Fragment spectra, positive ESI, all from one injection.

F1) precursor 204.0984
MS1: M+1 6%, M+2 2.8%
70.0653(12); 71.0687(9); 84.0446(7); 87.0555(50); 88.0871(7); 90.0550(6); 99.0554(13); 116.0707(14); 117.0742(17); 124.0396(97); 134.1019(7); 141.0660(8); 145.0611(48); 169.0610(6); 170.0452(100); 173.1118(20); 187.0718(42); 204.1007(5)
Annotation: Composition C7H14N3O4+; not identified further. Class: Carboxylic acids and derivatives. Confidence 1.00. Retention time: 542 s. CE 30.
Fragment ions: 70.0653 C4H8N+ | 84.0446 C4H6NO+ | 87.0555 C3H7N2O+ | 88.0871 C3H10N3+ | 90.0550 C3H8NO2+ | 99.0554 C4H7N2O+ | 116.0707 C5H10NO2+ (C2H4N2O2 lost) | 124.0396 C6H6NO2+ (CH8N2O2 lost) | 141.0660 C6H9N2O2+ (CH5NO2 lost) | 145.0611 C5H9N2O3+ (C2H5NO lost) | 169.0610 C7H9N2O3+ (H2O + NH3 lost) | 187.0718 C7H11N2O4+ (NH3 lost) | 204.1007 C7H14N3O4+ precursor

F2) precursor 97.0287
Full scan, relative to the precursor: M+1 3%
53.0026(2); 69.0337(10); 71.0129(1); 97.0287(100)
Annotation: C5H5O2+; most likely C5H4O2 as [M+H]+. No structure assigned. Confidence 0.86. Retention time: 543 s. CE 30.
Ranked candidates for C5H4O2 [M+H]+: 0.14 4-Pyrone, O=c1ccocc1 | 0.05 2,5-dioxabicyclo[4.1.0]hepta-1(6),3-diene, C1=COC2=C(C2)O1 | 0.81 none of these
Fragment ions: 53.0026 C3HO+ (C2H4O lost) | 69.0337 C4H5O+ (CO lost) | 71.0129 C3H3O2+ (C2H2 lost) | 97.0287 C5H5O2+ precursor

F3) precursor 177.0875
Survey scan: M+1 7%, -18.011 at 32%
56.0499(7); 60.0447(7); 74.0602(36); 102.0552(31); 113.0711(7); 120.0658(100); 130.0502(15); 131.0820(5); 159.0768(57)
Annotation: Likely Glycyl-dl-threonine, CC(O)C(NC(=O)CN)C(=O)O or a close isomer (C6H12N2O4, [M+H]+). Class: Carboxylic acids and derivatives. Confidence 0.75. Retention time: 545 s. CE 30.
Ranked candidates for C6H12N2O4 [M+H]+: 0.75 Glycyl-dl-threonine, CC(O)C(NC(=O)CN)C(=O)O | 0.25 none of these
Fragment ions: 56.0499 C3H6N+ | 60.0447 C2H6NO+ | 74.0602 C3H8NO+ | 102.0552 C4H8NO2+ (C2H5NO2 lost) | 113.0711 C5H9N2O+ (CH2O2 + H2O lost) | 120.0658 C4H10NO3+ (C2H3NO lost) | 130.0502 C5H8NO3+ (CH5NO lost) | 131.0820 C5H11N2O2+ (CH2O2 lost) | 159.0768 C6H11N2O3+ (H2O lost)

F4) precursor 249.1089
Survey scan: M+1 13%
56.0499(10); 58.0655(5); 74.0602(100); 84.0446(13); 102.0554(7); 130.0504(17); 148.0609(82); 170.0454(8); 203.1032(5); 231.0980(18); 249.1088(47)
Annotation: Tentatively Thr-Glu, CC(O)C(N)C(=O)NC(CCC(=O)O)C(=O)O or a related isomer (C9H16N2O6, [M+H]+). Class: Carboxylic acids and derivatives. Confidence 0.53. Retention time: 548 s. CE 30.
Ranked candidates for C9H16N2O6 [M+H]+: 0.53 Thr-Glu, CC(O)C(N)C(=O)NC(CCC(=O)O)C(=O)O | 0.47 none of these
Fragment ions: 56.0499 C3H6N+ | 58.0655 C3H8N+ | 74.0602 C3H8NO+ | 84.0446 C4H6NO+ | 102.0554 C4H8NO2+ | 130.0504 C5H8NO3+ | 148.0609 C5H10NO4+ | 170.0454 C7H8NO4+ (C2H9NO2 lost) | 203.1032 C8H15N2O4+ (CH2O2 lost) | 231.0980 C9H15N2O5+ (H2O lost) | 249.1088 C9H17N2O6+ precursor

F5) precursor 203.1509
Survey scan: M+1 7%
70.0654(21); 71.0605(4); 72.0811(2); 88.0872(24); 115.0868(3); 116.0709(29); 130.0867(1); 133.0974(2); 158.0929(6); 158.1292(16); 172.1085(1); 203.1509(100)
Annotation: Tentatively Symmetric dimethylarginine, CN=C(NC)NCCCC(N)C(=O)O (C8H18N4O2, [M+H]+). Class: Carboxylic acids and derivatives. Confidence 0.53. Retention time: 549 s. CE 30.
Ranked candidates for C8H18N4O2 [M+H]+: 0.53 Symmetric dimethylarginine, CN=C(NC)NCCCC(N)C(=O)O | 0.12 N,N-dimethylarginine, [H]N=C(NCCCC(N)C(=O)O)N(C)C | 0.35 none of these
Fragment ions: 70.0654 C4H8N+ | 71.0605 C3H7N2+ | 72.0811 C4H10N+ | 88.0872 C3H10N3+ | 115.0868 C5H11N2O+ (C3H8N2O lost) | 116.0709 C5H10NO2+ (C3H9N3 lost) | 130.0867 C6H12NO2+ (C2H7N3 lost) | 133.0974 C5H13N2O2+ (C3H6N2 lost) | 158.0929 C6H12N3O2+ (C2H7N lost) | 158.1292 C7H16N3O+ (CH3NO lost) | 172.1085 C7H14N3O2+ (CH5N lost) | 203.1509 C8H19N4O2+ precursor

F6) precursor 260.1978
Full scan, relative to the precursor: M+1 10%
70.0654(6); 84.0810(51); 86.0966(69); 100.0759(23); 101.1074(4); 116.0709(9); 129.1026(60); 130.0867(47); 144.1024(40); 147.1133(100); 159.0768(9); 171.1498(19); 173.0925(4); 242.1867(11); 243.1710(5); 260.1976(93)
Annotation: C12H26N3O3+; most likely C12H25N3O3 as [M+H]+. No structure assigned. Class: Carboxylic acids and derivatives. Confidence 0.97. Retention time: 550 s. CE 30.
Ranked candidates for C12H25N3O3 [M+H]+: 0.20 isoleucyl-lysine, CCC(C)C(N)C(=O)NC(CCCCN)C(=O)O | 0.12 leucyllysine, CC(C)CC(N)C(=O)NC(CCCCN)C(=O)O | 0.68 none of these
Fragment ions: 70.0654 C4H8N+ | 84.0810 C5H10N+ | 86.0966 C5H12N+ | 100.0759 C5H10NO+ | 101.1074 C5H13N2+ | 116.0709 C5H10NO2+ | 129.1026 C6H13N2O+ | 130.0867 C6H12NO2+ | 144.1024 C7H14NO2+ | 147.1133 C6H15N2O2+ | 159.0768 C6H11N2O3+ | 171.1498 C9H19N2O+ (C3H7NO2 lost) | 173.0925 C7H13N2O3+ (C5H13N lost) | 242.1867 C12H24N3O2+ (H2O lost) | 243.1710 C12H23N2O3+ (NH3 lost) | 260.1976 C12H26N3O3+ precursor

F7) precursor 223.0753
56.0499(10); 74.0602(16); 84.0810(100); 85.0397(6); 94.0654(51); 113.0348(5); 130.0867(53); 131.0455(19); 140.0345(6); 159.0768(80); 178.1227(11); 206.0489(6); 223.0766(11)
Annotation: C7H15N2O4S+; most likely C7H14N2O4S as [M+H]+. No structure assigned. Class: Carboxylic acids and derivatives. Confidence 0.76. The spectrum may be mixed. Retention time: 551 s. CE 30.
Ranked candidates for C7H14N2O4S [M+H]+: 0.11 2-[[(2S)-2-amino-4-methylsulfinylbutanoyl]amino]acetic acid, CS(=O)CCC(N)C(=O)NCC(=O)O (in silico) | 0.89 none of these
Fragment ions: 56.0499 C3H6N+ | 74.0602 C3H8NO+ | 84.0810 C5H10N+ | 85.0397 C3H5N2O+ | 94.0654 C6H8N+ | 113.0348 C4H5N2O2+ | 130.0867 C6H12NO2+ (CH3NO2S lost) | 131.0455 C4H7N2O3+ (C3H8OS lost) | 140.0345 C6H6NO3+ (CH9NOS lost) | 159.0768 C6H11N2O3+ (CH4OS lost) | 206.0489 C7H12NO4S+ (NH3 lost) | 223.0766 C7H15N2O4S+ precursor

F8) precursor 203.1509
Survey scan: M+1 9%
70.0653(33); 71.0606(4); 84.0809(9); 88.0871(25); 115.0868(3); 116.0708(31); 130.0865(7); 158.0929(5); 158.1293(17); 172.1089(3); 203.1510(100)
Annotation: Tentatively Symmetric dimethylarginine, CN=C(NC)NCCCC(N)C(=O)O (C8H18N4O2, [M+H]+). Class: Carboxylic acids and derivatives. Confidence 0.52. Retention time: 552 s. CE 30.
Ranked candidates for C8H18N4O2 [M+H]+: 0.52 Symmetric dimethylarginine, CN=C(NC)NCCCC(N)C(=O)O | 0.12 N,N-dimethylarginine, [H]N=C(NCCCC(N)C(=O)O)N(C)C | 0.36 none of these
Fragment ions: 70.0653 C4H8N+ | 71.0606 C3H7N2+ | 84.0809 C5H10N+ | 88.0871 C3H10N3+ | 115.0868 C5H11N2O+ (C3H8N2O lost) | 116.0708 C5H10NO2+ (C3H9N3 lost) | 130.0865 C6H12NO2+ (C2H7N3 lost) | 158.0929 C6H12N3O2+ (C2H7N lost) | 158.1293 C7H16N3O+ (CH3NO lost) | 172.1089 C7H14N3O2+ (CH5N lost) | 203.1510 C8H19N4O2+ precursor

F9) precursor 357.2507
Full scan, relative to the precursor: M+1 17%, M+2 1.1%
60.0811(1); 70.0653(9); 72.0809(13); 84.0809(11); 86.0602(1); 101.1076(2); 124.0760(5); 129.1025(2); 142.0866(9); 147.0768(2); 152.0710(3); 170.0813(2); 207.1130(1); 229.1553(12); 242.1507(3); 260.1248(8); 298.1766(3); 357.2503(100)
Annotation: C17H33N4O4+; most likely C17H32N4O4 as [M+H]+. No structure assigned. This spectrum alone may not be enough to confirm it. Confidence 0.70. Retention time: 554 s. CE 30.
Fragment ions: 60.0811 C3H10N+ | 70.0653 C4H8N+ | 72.0809 C4H10N+ | 84.0809 C5H10N+ | 86.0602 C4H8NO+ | 101.1076 C5H13N2+ | 124.0760 C7H10NO+ | 129.1025 C6H13N2O+ | 142.0866 C7H12NO2+ | 147.0768 C5H11N2O3+ | 152.0710 C8H10NO2+ | 170.0813 C8H12NO3+ | 229.1553 C11H21N2O3+ | 242.1507 C11H20N3O3+ | 298.1766 C14H24N3O4+ (C3H9N lost) | 357.2503 C17H33N4O4+ precursor

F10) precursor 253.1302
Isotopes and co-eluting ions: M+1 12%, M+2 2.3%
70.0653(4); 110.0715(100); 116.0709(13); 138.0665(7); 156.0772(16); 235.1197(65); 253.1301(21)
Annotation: Tentatively Histidylproline, NC(Cc1c[nH]cn1)C(=O)N1CCCC1C(=O)O or a related isomer (C11H16N4O3, [M+H]+). Class: Carboxylic acids and derivatives. Confidence 0.54. Retention time: 554 s. CE 30.
Ranked candidates for C11H16N4O3 [M+H]+: 0.54 Histidylproline, NC(Cc1c[nH]cn1)C(=O)N1CCCC1C(=O)O | 0.03 Pro-His, O=C(O)C(Cc1cnc[nH]1)NC(=O)C1CCCN1 | 0.43 none of these
Fragment ions: 70.0653 C4H8N+ | 110.0715 C5H8N3+ | 116.0709 C5H10NO2+ | 138.0665 C6H8N3O+ | 156.0772 C6H10N3O2+ (C5H7NO lost) | 235.1197 C11H15N4O2+ (H2O lost) | 253.1301 C11H17N4O3+ precursor

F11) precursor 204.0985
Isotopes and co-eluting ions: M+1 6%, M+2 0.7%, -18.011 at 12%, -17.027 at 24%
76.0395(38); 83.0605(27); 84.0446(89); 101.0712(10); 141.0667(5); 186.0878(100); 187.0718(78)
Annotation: Tentatively NC(=O)CCC(N)C(=O)NCC(=O)O or a related isomer (C7H13N3O4, [M+H]+). Class: Carboxylic acids and derivatives. Confidence 0.64. Retention time: 556 s. CE 30.
Ranked candidates for C7H13N3O4 [M+H]+: 0.64 NC(=O)CCC(N)C(=O)NCC(=O)O | 0.36 none of these
Fragment ions: 76.0395 C2H6NO2+ | 83.0605 C4H7N2+ | 84.0446 C4H6NO+ | 101.0712 C4H9N2O+ | 141.0667 C6H9N2O2+ (CH5NO2 lost) | 186.0878 C7H12N3O3+ (H2O lost) | 187.0718 C7H11N2O4+ (NH3 lost)

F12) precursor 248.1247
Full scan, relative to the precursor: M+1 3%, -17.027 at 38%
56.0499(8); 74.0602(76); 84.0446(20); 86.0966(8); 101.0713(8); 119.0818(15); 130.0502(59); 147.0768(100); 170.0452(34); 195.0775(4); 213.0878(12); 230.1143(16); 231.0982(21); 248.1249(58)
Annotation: Tentatively H-thr-gln-oh, CC(O)C(N)C(=O)NC(CCC(N)=O)C(=O)O or a related isomer (C9H17N3O5, [M+H]+). Class: Carboxylic acids and derivatives. Confidence 0.56. Retention time: 557 s. CE 30.
Ranked candidates for C9H17N3O5 [M+H]+: 0.56 H-thr-gln-oh, CC(O)C(N)C(=O)NC(CCC(N)=O)C(=O)O | 0.44 none of these
Fragment ions: 56.0499 C3H6N+ | 74.0602 C3H8NO+ | 84.0446 C4H6NO+ | 86.0966 C5H12N+ | 101.0713 C4H9N2O+ | 119.0818 C4H11N2O2+ | 130.0502 C5H8NO3+ | 147.0768 C5H11N2O3+ | 170.0452 C7H8NO4+ (C2H10N2O lost) | 195.0775 C9H11N2O3+ (2 H2O + NH3 lost) | 213.0878 C9H13N2O4+ (H2O + NH3 lost) | 230.1143 C9H16N3O4+ (H2O lost) | 231.0982 C9H15N2O5+ (NH3 lost) | 248.1249 C9H18N3O5+ precursor

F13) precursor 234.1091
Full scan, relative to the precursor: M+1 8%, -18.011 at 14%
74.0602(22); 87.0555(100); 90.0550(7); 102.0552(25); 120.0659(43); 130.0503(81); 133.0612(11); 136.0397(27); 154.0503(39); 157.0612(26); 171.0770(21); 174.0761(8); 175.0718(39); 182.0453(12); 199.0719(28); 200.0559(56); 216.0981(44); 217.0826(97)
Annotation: Tentatively Asn-Thr, CC(O)C(NC(=O)C(N)CC(N)=O)C(=O)O or a related isomer (C8H15N3O5, [M+H]+). Class: Carboxylic acids and derivatives. Confidence 0.55. Retention time: 557 s. CE 30.
Ranked candidates for C8H15N3O5 [M+H]+: 0.55 Asn-Thr, CC(O)C(NC(=O)C(N)CC(N)=O)C(=O)O | 0.45 none of these
Fragment ions: 74.0602 C3H8NO+ | 87.0555 C3H7N2O+ | 90.0550 C3H8NO2+ | 102.0552 C4H8NO2+ | 120.0659 C4H10NO3+ | 130.0503 C5H8NO3+ | 133.0612 C4H9N2O3+ | 136.0397 C7H6NO2+ (CH10N2O3 lost) | 154.0503 C7H8NO3+ (CH8N2O2 lost) | 157.0612 C6H9N2O3+ (C2H7NO2 lost) | 171.0770 C7H11N2O3+ (CH5NO2 lost) | 174.0761 C7H12NO4+ (CH4N2O lost) | 175.0718 C6H11N2O4+ (C2H5NO lost) | 199.0719 C8H11N2O4+ (H2O + NH3 lost) | 216.0981 C8H14N3O4+ (H2O lost) | 217.0826 C8H13N2O5+ (NH3 lost)

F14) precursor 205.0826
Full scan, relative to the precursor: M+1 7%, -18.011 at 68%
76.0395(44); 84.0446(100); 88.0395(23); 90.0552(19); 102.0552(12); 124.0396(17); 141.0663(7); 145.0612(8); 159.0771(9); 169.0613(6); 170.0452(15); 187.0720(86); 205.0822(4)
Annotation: Tentatively NC(CCC(=O)O)C(=O)NCC(=O)O or a related isomer (C7H12N2O5, [M+H]+). Class: Carboxylic acids and derivatives. Confidence 0.54. Retention time: 558 s. CE 30.
Ranked candidates for C7H12N2O5 [M+H]+: 0.54 NC(CCC(=O)O)C(=O)NCC(=O)O | 0.09 glycyl-glutamate, NCC(=O)NC(CCC(=O)O)C(=O)O | 0.37 none of these
Fragment ions: 76.0395 C2H6NO2+ | 84.0446 C4H6NO+ | 88.0395 C3H6NO2+ | 90.0552 C3H8NO2+ | 102.0552 C4H8NO2+ | 124.0396 C6H6NO2+ (CH7NO3 lost) | 141.0663 C6H9N2O2+ (CH2O2 + H2O lost) | 145.0612 C5H9N2O3+ (C2H4O2 lost) | 159.0771 C6H11N2O3+ (CH2O2 lost) | 169.0613 C7H9N2O3+ (2 H2O lost) | 170.0452 C7H8NO4+ (H2O + NH3 lost) | 187.0720 C7H11N2O4+ (H2O lost) | 205.0822 C7H13N2O5+ precursor

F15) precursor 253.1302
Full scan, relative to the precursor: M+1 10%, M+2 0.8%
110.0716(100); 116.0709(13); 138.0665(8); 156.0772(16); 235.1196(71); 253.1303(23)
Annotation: Tentatively Histidylproline, NC(Cc1c[nH]cn1)C(=O)N1CCCC1C(=O)O or a related isomer (C11H16N4O3, [M+H]+). Class: Carboxylic acids and derivatives. Confidence 0.54. Retention time: 558 s. CE 30.
Ranked candidates for C11H16N4O3 [M+H]+: 0.54 Histidylproline, NC(Cc1c[nH]cn1)C(=O)N1CCCC1C(=O)O | 0.03 Pro-His, O=C(O)C(Cc1cnc[nH]1)NC(=O)C1CCCN1 | 0.43 none of these
Fragment ions: 110.0716 C5H8N3+ | 116.0709 C5H10NO2+ | 138.0665 C6H8N3O+ | 156.0772 C6H10N3O2+ (C5H7NO lost) | 235.1196 C11H15N4O2+ (H2O lost) | 253.1303 C11H17N4O3+ precursor

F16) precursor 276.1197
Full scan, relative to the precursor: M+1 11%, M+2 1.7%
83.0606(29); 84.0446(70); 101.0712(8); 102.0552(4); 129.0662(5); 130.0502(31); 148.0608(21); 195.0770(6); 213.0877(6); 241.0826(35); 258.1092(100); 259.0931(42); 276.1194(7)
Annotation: Tentatively Gln-Glu, NC(=O)CCC(N)C(=O)NC(CCC(=O)O)C(=O)O or a related isomer (C10H17N3O6, [M+H]+). Class: Carboxylic acids and derivatives. Confidence 0.54. Retention time: 558 s. CE 30.
Ranked candidates for C10H17N3O6 [M+H]+: 0.54 Gln-Glu, NC(=O)CCC(N)C(=O)NC(CCC(=O)O)C(=O)O | 0.46 none of these
Fragment ions: 83.0606 C4H7N2+ | 84.0446 C4H6NO+ | 101.0712 C4H9N2O+ | 102.0552 C4H8NO2+ | 129.0662 C5H9N2O2+ | 130.0502 C5H8NO3+ | 148.0608 C5H10NO4+ | 195.0770 C9H11N2O3+ (CH7NO3 lost) | 213.0877 C9H13N2O4+ (CH5NO2 lost) | 241.0826 C10H13N2O5+ (H2O + NH3 lost) | 258.1092 C10H16N3O5+ (H2O lost) | 259.0931 C10H15N2O6+ (NH3 lost) | 276.1194 C10H18N3O6+ precursor

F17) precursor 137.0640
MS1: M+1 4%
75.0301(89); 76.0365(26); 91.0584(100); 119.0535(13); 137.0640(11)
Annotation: Mass differences fit H2O to 119.0535, CH2O2 to 91.0584. Retention time: 563 s. CE 30.

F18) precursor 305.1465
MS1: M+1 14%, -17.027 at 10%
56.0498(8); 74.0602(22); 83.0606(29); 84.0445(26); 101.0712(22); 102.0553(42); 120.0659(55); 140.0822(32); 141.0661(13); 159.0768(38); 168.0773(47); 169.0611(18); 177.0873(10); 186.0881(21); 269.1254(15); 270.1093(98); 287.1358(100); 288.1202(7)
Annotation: Tentatively Gln-Gly-Thr, CC(O)C(NC(=O)CNC(=O)C(N)CCC(N)=O)C(=O)O or a related isomer (C11H20N4O6, [M+H]+). Confidence 0.50. Retention time: 564 s. CE 30.
Ranked candidates for C11H20N4O6 [M+H]+: 0.40 Gln-Gly-Thr, CC(O)C(NC(=O)CNC(=O)C(N)CCC(N)=O)C(=O)O | 0.60 none of these
Fragment ions: 56.0498 C3H6N+ | 74.0602 C3H8NO+ | 83.0606 C4H7N2+ | 84.0445 C4H6NO+ | 101.0712 C4H9N2O+ | 102.0553 C4H8NO2+ | 120.0659 C4H10NO3+ | 140.0822 C6H10N3O+ | 141.0661 C6H9N2O2+ | 159.0768 C6H11N2O3+ | 168.0773 C7H10N3O2+ | 169.0611 C7H9N2O3+ | 177.0873 C6H13N2O4+ | 186.0881 C7H12N3O3+ | 269.1254 C11H17N4O4+ (2 H2O lost) | 270.1093 C11H16N3O5+ (H2O + NH3 lost) | 287.1358 C11H19N4O5+ (H2O lost) | 288.1202 C11H18N3O6+ (NH3 lost)

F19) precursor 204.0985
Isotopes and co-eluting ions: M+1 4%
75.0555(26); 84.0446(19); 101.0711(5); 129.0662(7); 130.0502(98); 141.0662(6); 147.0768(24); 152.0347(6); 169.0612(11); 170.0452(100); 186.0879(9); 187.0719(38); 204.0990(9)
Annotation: Composition C7H14N3O4+; not identified further. Class: Carboxylic acids and derivatives. Confidence 1.00. Retention time: 564 s. CE 30.
Fragment ions: 75.0555 C2H7N2O+ | 84.0446 C4H6NO+ | 101.0711 C4H9N2O+ | 129.0662 C5H9N2O2+ (C2H5NO2 lost) | 130.0502 C5H8NO3+ (C2H6N2O lost) | 141.0662 C6H9N2O2+ (CH5NO2 lost) | 147.0768 C5H11N2O3+ (C2H3NO lost) | 169.0612 C7H9N2O3+ (H2O + NH3 lost) | 186.0879 C7H12N3O3+ (H2O lost) | 187.0719 C7H11N2O4+ (NH3 lost) | 204.0990 C7H14N3O4+ precursor

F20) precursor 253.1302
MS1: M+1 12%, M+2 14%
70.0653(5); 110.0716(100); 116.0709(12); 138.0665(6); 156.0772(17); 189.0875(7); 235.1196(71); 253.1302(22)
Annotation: Tentatively Histidylproline, NC(Cc1c[nH]cn1)C(=O)N1CCCC1C(=O)O or a related isomer (C11H16N4O3, [M+H]+). Class: Carboxylic acids and derivatives. Confidence 0.54. Retention time: 565 s. CE 30.
Ranked candidates for C11H16N4O3 [M+H]+: 0.54 Histidylproline, NC(Cc1c[nH]cn1)C(=O)N1CCCC1C(=O)O | 0.03 Pro-His, O=C(O)C(Cc1cnc[nH]1)NC(=O)C1CCCN1 | 0.43 none of these
Fragment ions: 70.0653 C4H8N+ | 110.0716 C5H8N3+ | 116.0709 C5H10NO2+ | 138.0665 C6H8N3O+ | 156.0772 C6H10N3O2+ (C5H7NO lost) | 235.1196 C11H15N4O2+ (H2O lost) | 253.1302 C11H17N4O3+ precursor

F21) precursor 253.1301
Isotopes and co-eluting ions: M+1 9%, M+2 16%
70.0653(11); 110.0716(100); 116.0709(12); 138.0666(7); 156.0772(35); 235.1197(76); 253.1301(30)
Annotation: Tentatively Histidylproline, NC(Cc1c[nH]cn1)C(=O)N1CCCC1C(=O)O or a related isomer (C11H16N4O3, [M+H]+). Class: Carboxylic acids and derivatives. Confidence 0.54. Retention time: 568 s. CE 30.
Ranked candidates for C11H16N4O3 [M+H]+: 0.54 Histidylproline, NC(Cc1c[nH]cn1)C(=O)N1CCCC1C(=O)O | 0.03 Pro-His, O=C(O)C(Cc1cnc[nH]1)NC(=O)C1CCCN1 | 0.43 none of these
Fragment ions: 70.0653 C4H8N+ | 110.0716 C5H8N3+ | 116.0709 C5H10NO2+ | 138.0666 C6H8N3O+ | 156.0772 C6H10N3O2+ (C5H7NO lost) | 235.1197 C11H15N4O2+ (H2O lost) | 253.1301 C11H17N4O3+ precursor

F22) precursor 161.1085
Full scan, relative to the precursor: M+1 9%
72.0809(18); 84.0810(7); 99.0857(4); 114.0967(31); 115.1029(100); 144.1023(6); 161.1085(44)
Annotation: Mass differences fit CH2O2 to 115.1029. Retention time: 570 s. CE 30.

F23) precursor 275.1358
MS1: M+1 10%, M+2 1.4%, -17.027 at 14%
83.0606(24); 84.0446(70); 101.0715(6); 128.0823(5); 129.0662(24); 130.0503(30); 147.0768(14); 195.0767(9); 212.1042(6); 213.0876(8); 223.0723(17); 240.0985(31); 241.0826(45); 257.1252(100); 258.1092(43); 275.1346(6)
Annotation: Tentatively H-Gln-Gln-OH, NC(=O)CCC(N)C(=O)NC(CCC(N)=O)C(=O)O or a related isomer (C10H18N4O5, [M+H]+). Class: Carboxylic acids and derivatives. Confidence 0.50. Retention time: 570 s. CE 30.
Ranked candidates for C10H18N4O5 [M+H]+: 0.42 H-Gln-Gln-OH, NC(=O)CCC(N)C(=O)NC(CCC(N)=O)C(=O)O | 0.58 none of these
Fragment ions: 83.0606 C4H7N2+ | 84.0446 C4H6NO+ | 101.0715 C4H9N2O+ | 128.0823 C5H10N3O+ | 129.0662 C5H9N2O2+ | 130.0503 C5H8NO3+ | 147.0768 C5H11N2O3+ | 195.0767 C9H11N2O3+ (CH8N2O2 lost) | 212.1042 C9H14N3O3+ (CH5NO2 lost) | 213.0876 C9H13N2O4+ (CH6N2O lost) | 240.0985 C10H14N3O4+ (H2O + NH3 lost) | 257.1252 C10H17N4O4+ (H2O lost) | 258.1092 C10H16N3O5+ (NH3 lost) | 275.1346 C10H19N4O5+ precursor

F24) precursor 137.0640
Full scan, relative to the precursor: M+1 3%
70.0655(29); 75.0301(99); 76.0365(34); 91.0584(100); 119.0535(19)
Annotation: Mass differences fit H2O to 119.0535, CH2O2 to 91.0584. Retention time: 570 s. CE 30.

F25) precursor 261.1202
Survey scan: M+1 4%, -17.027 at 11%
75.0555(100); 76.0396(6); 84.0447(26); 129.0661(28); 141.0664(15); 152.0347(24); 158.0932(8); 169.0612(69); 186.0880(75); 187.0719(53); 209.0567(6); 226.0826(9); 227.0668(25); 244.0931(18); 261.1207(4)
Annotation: Tentatively Gly-Gln-Gly, NCC(=O)NC(CCC(N)=O)C(=O)NCC(=O)O or a related isomer (C9H16N4O5, [M+H]+). Class: Carboxylic acids and derivatives. Confidence 0.54. Retention time: 570 s. CE 30.
Ranked candidates for C9H16N4O5 [M+H]+: 0.54 Gly-Gln-Gly, NCC(=O)NC(CCC(N)=O)C(=O)NCC(=O)O | 0.46 none of these
Fragment ions: 75.0555 C2H7N2O+ | 76.0396 C2H6NO2+ | 84.0447 C4H6NO+ | 129.0661 C5H9N2O2+ | 141.0664 C6H9N2O2+ | 152.0347 C7H6NO3+ | 158.0932 C6H12N3O2+ | 169.0612 C7H9N2O3+ (C2H8N2O2 lost) | 186.0880 C7H12N3O3+ (C2H5NO2 lost) | 187.0719 C7H11N2O4+ (C2H6N2O lost) | 226.0826 C9H12N3O4+ (H2O + NH3 lost) | 244.0931 C9H14N3O5+ (NH3 lost) | 261.1207 C9H17N4O5+ precursor

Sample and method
Organism: Homo sapiens
Mass spectrometer: Thermo Q Exactive Plus Orbitrap
Time: time point 13
Material: jejunum lumen supernatant
Method: HILIC, positive mode
Run details: factor: Time point 13
Project: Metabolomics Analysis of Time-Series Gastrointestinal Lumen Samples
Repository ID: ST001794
